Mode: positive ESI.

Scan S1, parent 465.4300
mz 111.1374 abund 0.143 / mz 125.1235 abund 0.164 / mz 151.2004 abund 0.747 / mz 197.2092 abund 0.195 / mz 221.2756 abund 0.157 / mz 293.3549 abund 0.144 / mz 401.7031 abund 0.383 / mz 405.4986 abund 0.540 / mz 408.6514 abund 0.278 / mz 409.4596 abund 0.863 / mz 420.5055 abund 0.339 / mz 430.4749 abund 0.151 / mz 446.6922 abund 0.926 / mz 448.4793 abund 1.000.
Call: Ion formula C30H57O3+; adduct and structure open. This scan alone may not settle the call. Much of the strong signal is not assigned to this ion. Retention time: 33.6 min.

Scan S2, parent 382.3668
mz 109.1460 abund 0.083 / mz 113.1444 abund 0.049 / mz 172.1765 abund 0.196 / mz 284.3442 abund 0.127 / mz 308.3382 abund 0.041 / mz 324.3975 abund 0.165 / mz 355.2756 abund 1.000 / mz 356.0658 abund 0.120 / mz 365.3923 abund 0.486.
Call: Tentative composition C24H48NO2+. This scan alone may not settle the call. Much of the strong signal is not assigned to this ion. Retention time: 34.5 min.

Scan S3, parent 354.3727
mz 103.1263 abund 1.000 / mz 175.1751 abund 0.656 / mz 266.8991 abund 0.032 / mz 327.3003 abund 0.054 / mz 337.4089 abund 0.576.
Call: Tentative composition C23H48NO+. This scan alone may not settle the call. Much of the strong signal is not assigned to this ion. Retention time: 33.6 min.

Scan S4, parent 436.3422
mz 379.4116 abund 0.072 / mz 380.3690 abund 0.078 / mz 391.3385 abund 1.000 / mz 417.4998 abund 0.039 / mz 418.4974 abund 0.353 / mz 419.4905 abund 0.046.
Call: Tentative composition C26H46NO4+. This scan alone may not settle the call. Much of the strong signal is not assigned to this ion. Retention time: 33.5 min.

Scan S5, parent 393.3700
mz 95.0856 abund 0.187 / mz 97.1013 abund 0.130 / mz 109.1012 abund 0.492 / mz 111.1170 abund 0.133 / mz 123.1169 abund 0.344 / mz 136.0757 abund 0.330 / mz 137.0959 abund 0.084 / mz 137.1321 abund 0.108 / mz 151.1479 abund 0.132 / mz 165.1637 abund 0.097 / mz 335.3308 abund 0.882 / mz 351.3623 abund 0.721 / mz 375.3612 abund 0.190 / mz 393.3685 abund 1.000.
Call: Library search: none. Candidate ion formulas, none certain: C26H49O2+ (score 0.79, explains 90%). Assuming C26H49O2+: assigned ions: 375.3612 C26H47O+, 351.3623 C24H47O+, 335.3308 C23H43O+, 165.1637 C12H21+, 151.1479 C11H19+, 137.1321 C10H17+, 137.0959 C9H13O+, 123.1169 C9H15+, 111.1170 C8H15+, 109.1012 C8H13+, 97.1013 C7H13+, 95.0856 C7H11+. Precursor loses H2O to 375.3612. Retention time: 33.7 min.

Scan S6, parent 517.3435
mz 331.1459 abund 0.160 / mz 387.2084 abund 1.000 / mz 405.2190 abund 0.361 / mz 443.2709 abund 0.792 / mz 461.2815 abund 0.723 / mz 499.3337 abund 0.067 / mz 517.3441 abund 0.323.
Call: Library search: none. Candidate ion formulas, none certain: C31H50O4P+ (score 0.41, explains 100%); C30H49N2O3S+ (score 0.10, explains 100%); C33H45N2O3+ (score 0.08, explains 96%). Precursor loses C4H8 to 461.2815. Retention time: 34.0 min.

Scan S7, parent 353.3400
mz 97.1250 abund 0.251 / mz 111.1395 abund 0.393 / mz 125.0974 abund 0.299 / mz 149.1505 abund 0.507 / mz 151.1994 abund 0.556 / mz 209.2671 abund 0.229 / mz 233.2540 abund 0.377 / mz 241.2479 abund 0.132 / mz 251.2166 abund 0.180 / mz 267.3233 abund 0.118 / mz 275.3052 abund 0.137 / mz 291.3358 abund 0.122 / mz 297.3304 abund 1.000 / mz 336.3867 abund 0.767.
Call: Ion formula C23H45O2+; adduct and structure open. This scan alone may not settle the call. Much of the strong signal is not assigned to this ion. Retention time: 33.6 min.

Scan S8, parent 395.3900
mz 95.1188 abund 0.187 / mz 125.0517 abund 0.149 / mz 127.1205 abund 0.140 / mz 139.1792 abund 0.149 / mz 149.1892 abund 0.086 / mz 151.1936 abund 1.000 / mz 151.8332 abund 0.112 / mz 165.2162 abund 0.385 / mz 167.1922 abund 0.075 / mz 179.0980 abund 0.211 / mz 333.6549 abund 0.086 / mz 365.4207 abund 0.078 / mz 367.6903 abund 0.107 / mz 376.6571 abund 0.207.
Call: Ion formula C26H51O2+; adduct and structure open. This scan alone may not settle the call. Much of the strong signal is not assigned to this ion. Retention time: 33.7 min.

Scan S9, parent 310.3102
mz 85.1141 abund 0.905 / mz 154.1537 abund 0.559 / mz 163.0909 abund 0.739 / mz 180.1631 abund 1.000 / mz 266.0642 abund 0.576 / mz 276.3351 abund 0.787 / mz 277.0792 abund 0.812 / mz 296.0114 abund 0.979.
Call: Tentative composition C20H40NO+. This scan alone may not settle the call. Much of the strong signal is not assigned to this ion. Retention time: 33.5 min.

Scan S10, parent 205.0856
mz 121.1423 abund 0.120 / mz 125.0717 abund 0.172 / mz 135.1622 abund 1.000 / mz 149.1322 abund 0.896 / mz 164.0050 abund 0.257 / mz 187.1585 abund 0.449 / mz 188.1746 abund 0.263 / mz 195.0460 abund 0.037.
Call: Tentative composition C12H13O3+. This scan alone may not settle the call. Much of the strong signal is not assigned to this ion. Retention time: 34.4 min.

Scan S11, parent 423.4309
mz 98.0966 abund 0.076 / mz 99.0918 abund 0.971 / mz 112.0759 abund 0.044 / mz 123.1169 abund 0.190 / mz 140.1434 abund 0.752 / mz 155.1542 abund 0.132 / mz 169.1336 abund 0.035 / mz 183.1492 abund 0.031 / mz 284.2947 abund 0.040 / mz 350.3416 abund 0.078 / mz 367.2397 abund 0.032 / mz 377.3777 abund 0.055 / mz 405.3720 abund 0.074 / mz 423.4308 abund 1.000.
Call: [M+H]+ of C27H54N2O; a weak lead is N-(2,2,6,6-tetramethylpiperidin-4-yl)octadecanamide, CCCCCCCCCCCCCCCCCC(=O)NC1CC(C)(C)NC(C)(C)C1 or something close to it. (p = 0.65). Retention time: 34.1 min.
Assigned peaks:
  98.0966: C6H12N+
  99.0918: C5H11N2+
  112.0759: C6H10NO+
  123.1169: C9H15+
  140.1434: C9H18N+
  155.1542: C9H19N2+
  284.2947: C18H38NO+ loss of C9H17N
  350.3416: C23H44NO+ loss of C4H11N
  377.3777: C26H49O+ loss of CH6N2
  423.4308: C27H55N2O+ (precursor)
Structure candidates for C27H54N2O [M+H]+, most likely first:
  N-(2,2,6,6-tetramethylpiperidin-4-yl)octadecanamide, CCCCCCCCCCCCCCCCCC(=O)NC1CC(C)(C)NC(C)(C)C1 (0.65)
  not listed (0.35)

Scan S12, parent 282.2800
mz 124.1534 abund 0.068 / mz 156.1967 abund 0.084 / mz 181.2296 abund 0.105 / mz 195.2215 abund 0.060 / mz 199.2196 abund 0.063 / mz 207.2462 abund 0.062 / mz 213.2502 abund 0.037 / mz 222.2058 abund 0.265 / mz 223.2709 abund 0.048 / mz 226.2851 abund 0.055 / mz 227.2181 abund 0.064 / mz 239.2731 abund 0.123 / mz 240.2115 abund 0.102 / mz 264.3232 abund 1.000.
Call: Tentative composition C18H36NO+. This scan alone may not settle the call. Much of the strong signal is not assigned to this ion. Retention time: 34.3 min.

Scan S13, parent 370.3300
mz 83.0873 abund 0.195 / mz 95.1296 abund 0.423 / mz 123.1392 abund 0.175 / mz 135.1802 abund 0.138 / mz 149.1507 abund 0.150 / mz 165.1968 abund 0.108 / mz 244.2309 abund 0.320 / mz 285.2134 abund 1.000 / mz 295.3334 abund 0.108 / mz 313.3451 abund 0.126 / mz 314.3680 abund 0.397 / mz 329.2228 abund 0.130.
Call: Tentative composition C22H44NO3+. This scan alone may not settle the call. Much of the strong signal is not assigned to this ion. Retention time: 33.6 min.

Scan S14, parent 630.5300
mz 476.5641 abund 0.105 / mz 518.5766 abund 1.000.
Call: Reads as inorganic or metal-containing ion. This scan alone may not settle the call. (p = 0.74). Retention time: 34.1 min.

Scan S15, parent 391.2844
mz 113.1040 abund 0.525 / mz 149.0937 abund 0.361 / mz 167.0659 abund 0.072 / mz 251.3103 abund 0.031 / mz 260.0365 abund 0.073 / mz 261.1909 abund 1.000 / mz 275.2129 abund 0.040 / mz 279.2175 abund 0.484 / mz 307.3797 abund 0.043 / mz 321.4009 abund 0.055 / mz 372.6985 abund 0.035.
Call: Tentative composition C24H39O4+. This scan alone may not settle the call. Much of the strong signal is not assigned to this ion. Retention time: 33.4 min.

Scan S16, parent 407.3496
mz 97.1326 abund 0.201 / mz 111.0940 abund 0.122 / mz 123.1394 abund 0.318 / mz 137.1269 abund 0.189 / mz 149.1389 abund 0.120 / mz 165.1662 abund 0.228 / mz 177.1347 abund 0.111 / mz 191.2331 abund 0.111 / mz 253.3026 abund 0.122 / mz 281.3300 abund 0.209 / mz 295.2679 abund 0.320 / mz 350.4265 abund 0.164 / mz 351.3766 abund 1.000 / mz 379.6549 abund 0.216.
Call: Tentative composition C24H48NaO3+. This scan alone may not settle the call. Retention time: 33.9 min.

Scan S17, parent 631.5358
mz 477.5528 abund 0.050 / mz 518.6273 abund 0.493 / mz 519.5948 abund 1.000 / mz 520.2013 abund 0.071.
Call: Reads as inorganic or metal-containing ion. (p = 0.65). Retention time: 34.1 min.

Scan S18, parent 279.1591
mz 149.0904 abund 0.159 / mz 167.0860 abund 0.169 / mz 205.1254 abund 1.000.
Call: Tentative composition C16H23O4+. Much of the strong signal is not assigned to this ion. Retention time: 34.0 min.

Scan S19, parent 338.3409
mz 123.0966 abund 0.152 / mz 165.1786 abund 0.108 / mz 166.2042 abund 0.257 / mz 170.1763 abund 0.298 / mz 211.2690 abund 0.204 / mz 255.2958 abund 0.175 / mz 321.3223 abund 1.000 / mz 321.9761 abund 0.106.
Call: Tentative composition C22H44NO+. Much of the strong signal is not assigned to this ion. Retention time: 34.3 min.

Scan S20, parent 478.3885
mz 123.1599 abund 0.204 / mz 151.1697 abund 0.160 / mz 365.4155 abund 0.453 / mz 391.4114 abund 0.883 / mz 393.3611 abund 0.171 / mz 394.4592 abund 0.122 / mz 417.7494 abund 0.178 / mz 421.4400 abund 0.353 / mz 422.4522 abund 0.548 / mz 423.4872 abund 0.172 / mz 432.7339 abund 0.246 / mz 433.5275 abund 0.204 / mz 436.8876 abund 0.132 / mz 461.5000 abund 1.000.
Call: Tentative composition C29H52NO4+. This scan alone may not settle the call. Retention time: 33.9 min.

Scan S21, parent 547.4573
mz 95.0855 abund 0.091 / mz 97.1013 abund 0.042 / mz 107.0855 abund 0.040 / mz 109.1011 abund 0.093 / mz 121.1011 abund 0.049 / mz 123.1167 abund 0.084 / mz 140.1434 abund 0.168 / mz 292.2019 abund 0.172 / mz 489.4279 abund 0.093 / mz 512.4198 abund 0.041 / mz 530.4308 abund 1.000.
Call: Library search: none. Candidate ion formulas, none certain: C32H59N4O3+ (score 0.90, explains 97%). Assuming C32H59N4O3+: assigned ions: 530.4308 C32H56N3O3+, 512.4198 C32H54N3O2+, 292.2019 C16H26N3O2+, 140.1434 C9H18N+, 123.1167 C9H15+, 121.1011 C9H13+, 109.1011 C8H13+, 97.1013 C7H13+, 95.0855 C7H11+. Precursor loses NH3 to 530.4308. Retention time: 34.4 min.

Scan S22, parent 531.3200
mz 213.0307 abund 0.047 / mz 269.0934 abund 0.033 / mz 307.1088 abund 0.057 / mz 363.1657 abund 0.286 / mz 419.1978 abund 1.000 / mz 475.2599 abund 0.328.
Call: Tentative composition C31H48O5P+. (p = 0.62). Retention time: 34.0 min.
Assigned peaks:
  213.0307: C9H10O4P+
  307.1088: C16H20O4P+
  419.1978: C23H32O5P+ loss of C8H16
  475.2599: C27H40O5P+ loss of C4H8

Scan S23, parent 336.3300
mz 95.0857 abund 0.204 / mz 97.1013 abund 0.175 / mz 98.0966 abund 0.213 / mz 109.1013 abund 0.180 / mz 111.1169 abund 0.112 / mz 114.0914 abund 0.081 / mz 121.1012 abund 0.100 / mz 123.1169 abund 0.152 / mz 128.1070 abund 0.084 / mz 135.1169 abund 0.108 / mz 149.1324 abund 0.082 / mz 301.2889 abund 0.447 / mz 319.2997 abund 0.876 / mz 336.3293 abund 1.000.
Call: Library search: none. No formula scored well. Fragments with one fitting formula: 135.1169 C10H15+, 123.1169 C9H15+, 121.1012 C9H13+, 111.1169 C8H15+, 109.1013 C8H13+, 98.0966 C6H12N+, 97.1013 C7H13+, 95.0857 C7H11+. Retention time: 33.4 min.

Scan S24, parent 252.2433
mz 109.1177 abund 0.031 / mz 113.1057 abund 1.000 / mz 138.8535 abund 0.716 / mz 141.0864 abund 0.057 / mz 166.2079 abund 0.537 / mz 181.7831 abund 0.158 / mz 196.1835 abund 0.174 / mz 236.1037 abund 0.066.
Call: Ion formula C15H30N3+; adduct and structure open. This scan alone may not settle the call. Much of the strong signal is not assigned to this ion. Retention time: 33.7 min.

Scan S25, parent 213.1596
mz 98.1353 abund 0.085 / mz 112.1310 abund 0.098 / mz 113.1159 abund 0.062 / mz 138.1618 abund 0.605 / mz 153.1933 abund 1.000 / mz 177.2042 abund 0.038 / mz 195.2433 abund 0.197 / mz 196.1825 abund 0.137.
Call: Ion formula C11H21N2O2+; adduct and structure open. This scan alone may not settle the call. Much of the strong signal is not assigned to this ion. Retention time: 33.6 min.

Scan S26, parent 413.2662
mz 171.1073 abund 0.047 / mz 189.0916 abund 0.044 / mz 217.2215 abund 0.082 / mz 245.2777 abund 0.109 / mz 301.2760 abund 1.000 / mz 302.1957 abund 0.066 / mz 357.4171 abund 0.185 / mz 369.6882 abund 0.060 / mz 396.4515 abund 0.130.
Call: Ion formula C24H38NaO4+; adduct and structure open. This scan alone may not settle the call. Retention time: 33.8 min.

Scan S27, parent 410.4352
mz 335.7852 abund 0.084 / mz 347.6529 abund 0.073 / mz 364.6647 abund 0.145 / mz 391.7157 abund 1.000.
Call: Ion formula C27H56NO+; adduct and structure open. This scan alone may not settle the call. Much of the strong signal is not assigned to this ion. Retention time: 34.5 min.

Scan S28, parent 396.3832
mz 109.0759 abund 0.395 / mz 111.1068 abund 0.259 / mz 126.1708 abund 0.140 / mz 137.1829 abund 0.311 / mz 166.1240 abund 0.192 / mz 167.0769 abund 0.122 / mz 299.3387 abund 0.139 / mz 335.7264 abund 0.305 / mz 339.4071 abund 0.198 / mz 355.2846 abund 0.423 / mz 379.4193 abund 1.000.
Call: Tentative composition C25H50NO2+. This scan alone may not settle the call. Retention time: 33.5 min.

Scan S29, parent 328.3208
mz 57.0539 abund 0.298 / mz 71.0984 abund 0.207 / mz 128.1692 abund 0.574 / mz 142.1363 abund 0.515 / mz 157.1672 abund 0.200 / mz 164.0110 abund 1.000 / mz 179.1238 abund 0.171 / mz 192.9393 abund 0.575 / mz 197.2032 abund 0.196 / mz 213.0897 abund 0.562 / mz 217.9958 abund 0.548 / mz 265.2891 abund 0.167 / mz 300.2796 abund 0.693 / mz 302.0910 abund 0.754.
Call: Ion formula C20H42NO2+; adduct and structure open. Much of the strong signal is not assigned to this ion. Retention time: 34.3 min.

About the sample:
Organism or sample type: Homo sapiens
MS platform: LTQ Orbitrap Velos
Study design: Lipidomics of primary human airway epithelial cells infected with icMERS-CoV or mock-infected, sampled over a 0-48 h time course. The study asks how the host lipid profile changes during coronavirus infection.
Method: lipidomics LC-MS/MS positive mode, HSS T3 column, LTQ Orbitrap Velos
Material: primary human airway epithelial cells
Treatment: icMERS-CoV infection
Time: 24 h
Project: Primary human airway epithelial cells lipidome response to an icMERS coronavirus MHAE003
